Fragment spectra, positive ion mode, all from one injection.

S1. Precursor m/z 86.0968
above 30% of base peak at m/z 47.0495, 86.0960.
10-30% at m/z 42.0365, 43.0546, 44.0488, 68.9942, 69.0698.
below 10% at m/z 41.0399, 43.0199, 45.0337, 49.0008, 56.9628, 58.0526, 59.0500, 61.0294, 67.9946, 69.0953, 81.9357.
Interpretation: Tentative composition C5H12N+. Possibly formed in the source. Some main peaks are unassigned, so the spectrum may be mixed. Retention 6.7 min.

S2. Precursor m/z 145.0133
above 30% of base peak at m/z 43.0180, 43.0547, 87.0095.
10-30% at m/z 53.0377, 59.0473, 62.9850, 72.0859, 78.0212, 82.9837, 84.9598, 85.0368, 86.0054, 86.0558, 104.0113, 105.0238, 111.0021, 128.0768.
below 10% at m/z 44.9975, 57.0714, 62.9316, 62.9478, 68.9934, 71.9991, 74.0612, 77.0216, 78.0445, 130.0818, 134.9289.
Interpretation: Tentative composition C5H5O5+. This ion alone may not settle the call. Some main peaks are unassigned, so the spectrum may be mixed. Retention 6.9 min.

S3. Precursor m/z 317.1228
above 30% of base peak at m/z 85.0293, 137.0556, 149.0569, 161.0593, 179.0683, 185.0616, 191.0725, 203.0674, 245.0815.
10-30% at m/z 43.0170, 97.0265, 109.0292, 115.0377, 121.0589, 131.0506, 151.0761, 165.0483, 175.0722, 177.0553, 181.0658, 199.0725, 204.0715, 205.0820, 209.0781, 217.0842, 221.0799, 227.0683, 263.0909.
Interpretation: Tentative composition C14H21O8+. This spectrum alone may not be enough to confirm it. Some main peaks are unassigned, so the spectrum may be mixed. Retention 19.1 min.

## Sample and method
Sample origin: Fraxinus excelsior
MS platform: 6520 Q-TOF LC/MS (Agilent)
Genotype: tree genotype C
Extract: 80% methanol
Material: leaf
Health: low susceptibility to ash dieback (tolerant)
Study: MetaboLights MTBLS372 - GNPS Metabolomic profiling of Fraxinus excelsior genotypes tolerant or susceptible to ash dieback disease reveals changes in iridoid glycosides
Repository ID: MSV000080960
